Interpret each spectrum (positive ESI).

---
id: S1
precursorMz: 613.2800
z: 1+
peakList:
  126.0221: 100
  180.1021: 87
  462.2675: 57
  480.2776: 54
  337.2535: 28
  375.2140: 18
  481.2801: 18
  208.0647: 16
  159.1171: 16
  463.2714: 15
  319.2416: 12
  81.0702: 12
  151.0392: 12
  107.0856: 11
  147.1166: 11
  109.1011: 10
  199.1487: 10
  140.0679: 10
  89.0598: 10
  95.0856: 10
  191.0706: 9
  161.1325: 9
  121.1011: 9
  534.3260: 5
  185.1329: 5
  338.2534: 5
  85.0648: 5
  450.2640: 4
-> Small ions: 159.1171 C12H15+, 147.1166 C11H15+, 109.1011 C8H13+, 107.0856 C8H11+, 81.0702 C6H9+. Observed at 176 s.

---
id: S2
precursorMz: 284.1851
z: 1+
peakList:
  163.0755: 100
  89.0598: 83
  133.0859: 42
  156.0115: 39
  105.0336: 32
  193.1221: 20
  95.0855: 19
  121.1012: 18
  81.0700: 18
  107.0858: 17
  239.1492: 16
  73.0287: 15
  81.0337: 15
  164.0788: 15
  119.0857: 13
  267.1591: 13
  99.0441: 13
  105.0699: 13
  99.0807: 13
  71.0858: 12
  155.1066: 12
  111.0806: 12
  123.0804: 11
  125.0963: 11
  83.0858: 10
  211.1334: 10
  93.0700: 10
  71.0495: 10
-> Ion C15H26NO4+, likely [M+NH4]+ of C15H22O4; structure open. A better scan would help confirm this. (p = 0.86). Observed at 176 s.

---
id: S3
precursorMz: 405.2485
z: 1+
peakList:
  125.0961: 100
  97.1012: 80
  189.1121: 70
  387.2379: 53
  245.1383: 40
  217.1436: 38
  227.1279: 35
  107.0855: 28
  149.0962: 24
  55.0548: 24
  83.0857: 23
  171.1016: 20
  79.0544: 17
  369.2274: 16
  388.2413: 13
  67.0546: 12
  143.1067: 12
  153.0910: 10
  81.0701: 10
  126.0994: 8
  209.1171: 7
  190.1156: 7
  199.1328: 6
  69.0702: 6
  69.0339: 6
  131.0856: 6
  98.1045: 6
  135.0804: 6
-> Tentative composition C20H37O8+. Observed at 177 s.

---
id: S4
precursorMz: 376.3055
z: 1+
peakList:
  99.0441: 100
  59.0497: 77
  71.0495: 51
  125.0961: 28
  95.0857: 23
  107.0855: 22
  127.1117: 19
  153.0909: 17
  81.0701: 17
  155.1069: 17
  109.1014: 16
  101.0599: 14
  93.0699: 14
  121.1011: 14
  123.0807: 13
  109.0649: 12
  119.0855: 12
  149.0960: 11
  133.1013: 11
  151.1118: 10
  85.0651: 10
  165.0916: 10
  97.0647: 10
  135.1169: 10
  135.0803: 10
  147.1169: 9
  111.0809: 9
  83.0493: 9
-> Ion C20H42NO5+, likely [M+NH4]+ of C20H38O5; structure open. (p = 0.81). Observed at 178 s.

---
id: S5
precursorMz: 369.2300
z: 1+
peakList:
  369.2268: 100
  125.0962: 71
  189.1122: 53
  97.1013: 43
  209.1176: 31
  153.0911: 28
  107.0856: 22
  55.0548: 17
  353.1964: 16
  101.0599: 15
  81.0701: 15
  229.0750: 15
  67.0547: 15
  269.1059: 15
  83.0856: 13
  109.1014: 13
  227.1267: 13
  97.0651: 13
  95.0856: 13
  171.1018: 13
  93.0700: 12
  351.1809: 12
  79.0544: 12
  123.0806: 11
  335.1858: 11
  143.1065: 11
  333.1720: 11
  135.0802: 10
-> Small ions: 107.0856 C8H11+, 97.1013 C7H13+, 81.0701 C6H9+, 67.0547 C5H7+, 55.0548 C4H7+. Observed at 178 s.

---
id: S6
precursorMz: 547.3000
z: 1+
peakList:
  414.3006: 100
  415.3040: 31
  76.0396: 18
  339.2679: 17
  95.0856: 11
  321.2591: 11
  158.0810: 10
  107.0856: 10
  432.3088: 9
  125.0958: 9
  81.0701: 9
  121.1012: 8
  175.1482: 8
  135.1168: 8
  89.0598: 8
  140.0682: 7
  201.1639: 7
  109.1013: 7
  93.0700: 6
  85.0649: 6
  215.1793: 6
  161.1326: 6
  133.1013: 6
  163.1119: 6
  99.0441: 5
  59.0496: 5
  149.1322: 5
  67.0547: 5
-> Tentative formulas, best first: C29H43N2O8+ (96% of fragment height). Small ions: 121.1012 C9H13+, 107.0856 C8H11+, 95.0856 C7H11+, 81.0701 C6H9+, 76.0396 C2H6NO2+. Observed at 179 s.

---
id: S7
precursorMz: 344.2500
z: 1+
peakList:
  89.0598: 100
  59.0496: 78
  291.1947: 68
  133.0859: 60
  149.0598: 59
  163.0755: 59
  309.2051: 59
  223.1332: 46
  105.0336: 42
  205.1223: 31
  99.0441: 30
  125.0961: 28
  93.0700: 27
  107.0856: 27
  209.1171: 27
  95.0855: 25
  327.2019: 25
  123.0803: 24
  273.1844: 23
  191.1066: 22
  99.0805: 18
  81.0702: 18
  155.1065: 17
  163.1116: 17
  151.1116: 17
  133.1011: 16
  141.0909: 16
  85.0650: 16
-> Small ions: 107.0856 C8H11+, 95.0855 C7H11+, 93.0700 C7H9+, 89.0598 C4H9O2+, 59.0496 C3H7O+. Observed at 179 s.

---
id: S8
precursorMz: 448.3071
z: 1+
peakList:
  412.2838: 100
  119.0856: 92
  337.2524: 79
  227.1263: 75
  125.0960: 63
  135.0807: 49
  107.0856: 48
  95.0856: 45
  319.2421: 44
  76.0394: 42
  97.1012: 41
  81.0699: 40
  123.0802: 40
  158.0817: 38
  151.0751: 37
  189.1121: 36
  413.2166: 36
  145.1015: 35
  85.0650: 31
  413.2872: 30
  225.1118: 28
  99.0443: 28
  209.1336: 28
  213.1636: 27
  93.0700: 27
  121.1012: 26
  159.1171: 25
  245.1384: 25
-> Tentative composition C26H42NO5+. Class: Steroids and steroid derivatives. (p = 0.90). Observed at 180 s.

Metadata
Organism or sample type: Homo sapiens
Acquired on: Q Exactive
Run details: method: C18 reverse phase, positive ESI, Q Exactive; time: day 4; material: feces; extract: ethanol-water (9:1)
